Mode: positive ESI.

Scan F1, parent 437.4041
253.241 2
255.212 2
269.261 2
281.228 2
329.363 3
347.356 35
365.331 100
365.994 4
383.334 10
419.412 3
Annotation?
Ion formula probably C28H53O3+. This scan alone may not settle the call. Some main peaks are unassigned, so the spectrum may be mixed. Eluted at 52.4 min.

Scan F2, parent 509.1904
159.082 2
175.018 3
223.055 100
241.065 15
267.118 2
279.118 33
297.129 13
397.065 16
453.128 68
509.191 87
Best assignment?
Likely metal adduct ion. Confidence 0.66. Eluted at 52.9 min.

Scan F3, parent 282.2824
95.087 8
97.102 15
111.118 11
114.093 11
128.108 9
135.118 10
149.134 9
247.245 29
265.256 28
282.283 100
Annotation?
Tentatively the lipid FA 18:1 amide (C18H35NO, [M+H]+). Confidence 0.50. Eluted at 53.7 min.
Peak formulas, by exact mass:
95.087 = C7H11+
97.102 = C7H13+
111.118 = C8H15+
114.093 = C6H12NO+
128.108 = C7H14NO+
135.118 = C10H15+
149.134 = C11H17+
247.245 = C18H31+
265.256 = C18H33O+
282.283 = C18H36NO+ precursor

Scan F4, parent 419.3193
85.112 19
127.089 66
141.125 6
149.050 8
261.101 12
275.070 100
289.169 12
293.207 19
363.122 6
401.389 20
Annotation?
Ion formula probably C26H43O4+. This scan alone may not settle the call. Some main peaks are unassigned, so the spectrum may be mixed. Eluted at 53.4 min.

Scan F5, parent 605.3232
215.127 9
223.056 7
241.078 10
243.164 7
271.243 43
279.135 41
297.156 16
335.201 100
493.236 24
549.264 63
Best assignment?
The ion is C33H51O6P2+. This scan alone may not settle the call. Eluted at 53.8 min.

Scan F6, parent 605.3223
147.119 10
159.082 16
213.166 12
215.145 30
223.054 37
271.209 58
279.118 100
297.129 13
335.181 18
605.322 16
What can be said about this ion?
Likely Bis (2,4-di-tert-butylphenyl) pentaerythritol diphosphite, CC(C)(C)c1ccc(OP2OCC3(CO2)COP(Oc2ccc(C(C)(C)C)cc2C(C)(C)C)OC3)c(C(C)(C)C)c1 or a close isomer (C33H50O6P2, [M+H]+). Likely class: Benzene and substituted derivatives. Confidence 0.90. Eluted at 52.7 min.
Candidates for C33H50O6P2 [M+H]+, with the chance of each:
Bis (2,4-di-tert-butylphenyl) pentaerythritol diphosphite, CC(C)(C)c1ccc(OP2OCC3(CO2)COP(Oc2ccc(C(C)(C)C)cc2C(C)(C)C)OC3)c(C(C)(C)C)c1: 0.41
something else: 0.59
Peak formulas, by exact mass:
147.119 = C11H15+
159.082 = C11H11O+
213.166 = C16H21+
215.145 = C15H19O+
223.054 = C11H12O3P+
271.209 = C19H27O+
279.118 = C15H20O3P+
335.181 = C19H28O3P+
605.322 = C33H51O6P2+ precursor

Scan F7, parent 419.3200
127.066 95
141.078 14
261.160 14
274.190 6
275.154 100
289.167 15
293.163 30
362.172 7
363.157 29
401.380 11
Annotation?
The ion is C26H43O4+. This scan alone may not settle the call. Some main peaks are unassigned, so the spectrum may be mixed. Eluted at 52.3 min.

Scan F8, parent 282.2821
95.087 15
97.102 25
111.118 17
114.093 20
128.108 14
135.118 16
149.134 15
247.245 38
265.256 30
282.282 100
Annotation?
Tentatively the lipid FA 18:1 amide (C18H35NO, [M+H]+). Confidence 0.53. Eluted at 52.7 min.
Peak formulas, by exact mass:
95.087 = C7H11+
97.102 = C7H13+
111.118 = C8H15+
114.093 = C6H12NO+
128.108 = C7H14NO+
135.118 = C10H15+
149.134 = C11H17+
247.245 = C18H31+
265.256 = C18H33O+
282.282 = C18H36NO+ precursor

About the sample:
Sample origin: Mus musculus
MS platform: LTQ Orbitrap Velos
Study design: Lipidomics of mouse dendritic cells infected with wild-type West Nile virus (NY strain), compared with mock-inoculated and untreated cells. Cells were sampled over a time course from 0 to 24 hours with two biological replicates per condition.
Preparation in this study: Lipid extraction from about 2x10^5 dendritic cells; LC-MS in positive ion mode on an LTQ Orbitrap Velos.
Sample metadata: material: dendritic cells; method: lipidomics, positive mode, LTQ Orbitrap Velos; time: 24 h; treatment: mock inoculum
Project: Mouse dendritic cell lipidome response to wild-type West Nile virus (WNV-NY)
Tags: omics, proteomics, West Nile virus
